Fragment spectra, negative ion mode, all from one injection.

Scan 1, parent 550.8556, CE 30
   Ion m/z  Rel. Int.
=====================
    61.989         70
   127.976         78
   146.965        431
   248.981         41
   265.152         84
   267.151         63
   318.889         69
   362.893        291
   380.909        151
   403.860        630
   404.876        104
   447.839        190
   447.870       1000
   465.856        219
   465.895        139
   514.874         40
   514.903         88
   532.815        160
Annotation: Likely inorganic or metal-containing ion. A better scan would help confirm this. Retention 10.6 min.

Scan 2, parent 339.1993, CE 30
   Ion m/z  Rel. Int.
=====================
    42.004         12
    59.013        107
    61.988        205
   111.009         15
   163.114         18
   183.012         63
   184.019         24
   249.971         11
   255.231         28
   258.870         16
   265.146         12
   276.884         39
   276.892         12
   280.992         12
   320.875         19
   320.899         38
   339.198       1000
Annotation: Low-mass fragments fit 111.009 C5H3O3-, 59.013 C2H3O2-. The spectrum may be mixed. Retention 11.0 min.

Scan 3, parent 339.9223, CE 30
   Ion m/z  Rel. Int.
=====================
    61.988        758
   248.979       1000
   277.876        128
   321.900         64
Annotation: Likely inorganic or metal-containing ion. Retention 9.9 min.

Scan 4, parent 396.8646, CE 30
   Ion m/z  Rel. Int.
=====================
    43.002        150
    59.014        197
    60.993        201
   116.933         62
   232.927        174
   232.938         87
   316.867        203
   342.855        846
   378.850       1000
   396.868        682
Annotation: Likely inorganic or metal-containing ion. A better scan would help confirm this. Retention 9.8 min.

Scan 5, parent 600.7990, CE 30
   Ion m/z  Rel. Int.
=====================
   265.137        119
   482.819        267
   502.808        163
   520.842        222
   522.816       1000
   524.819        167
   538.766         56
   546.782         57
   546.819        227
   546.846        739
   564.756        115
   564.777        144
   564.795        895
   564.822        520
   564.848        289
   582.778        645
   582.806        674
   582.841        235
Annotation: Mass differences fit HCl to 564.822, 2 H2O to 564.777. Retention 9.9 min.

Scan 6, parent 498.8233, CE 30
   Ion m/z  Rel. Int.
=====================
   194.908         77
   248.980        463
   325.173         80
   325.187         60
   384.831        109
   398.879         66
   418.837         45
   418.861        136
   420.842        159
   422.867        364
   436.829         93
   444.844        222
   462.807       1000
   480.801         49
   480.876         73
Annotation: Mass differences fit 2 H2O to 462.807, HPO3 to 418.861. Retention 10.0 min.

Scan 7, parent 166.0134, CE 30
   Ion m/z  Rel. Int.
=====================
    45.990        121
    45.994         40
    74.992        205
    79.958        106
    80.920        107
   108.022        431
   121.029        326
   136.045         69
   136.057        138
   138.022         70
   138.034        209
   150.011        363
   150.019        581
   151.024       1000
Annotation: Tentative composition C7H4NO4-. Much of the strong signal is not assigned to this ion. The spectrum may be mixed. Retention 10.8 min.

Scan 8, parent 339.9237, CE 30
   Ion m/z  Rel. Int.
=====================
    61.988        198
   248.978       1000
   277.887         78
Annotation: Likely inorganic or metal-containing ion. A better scan would help confirm this. The spectrum may be mixed. Retention 9.8 min.

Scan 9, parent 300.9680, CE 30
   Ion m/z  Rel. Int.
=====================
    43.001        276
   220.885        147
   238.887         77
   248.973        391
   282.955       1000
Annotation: Likely inorganic or metal-containing ion. A better scan would help confirm this. Retention 9.8 min.

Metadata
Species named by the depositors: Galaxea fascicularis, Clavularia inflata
MS platform: ABI Sciex 6600 TripleTOF
Treatment: heat stress (33 °C)
Time: 72 h
Material: whole coral holobiont
Method: HILIC, negative mode
Sample: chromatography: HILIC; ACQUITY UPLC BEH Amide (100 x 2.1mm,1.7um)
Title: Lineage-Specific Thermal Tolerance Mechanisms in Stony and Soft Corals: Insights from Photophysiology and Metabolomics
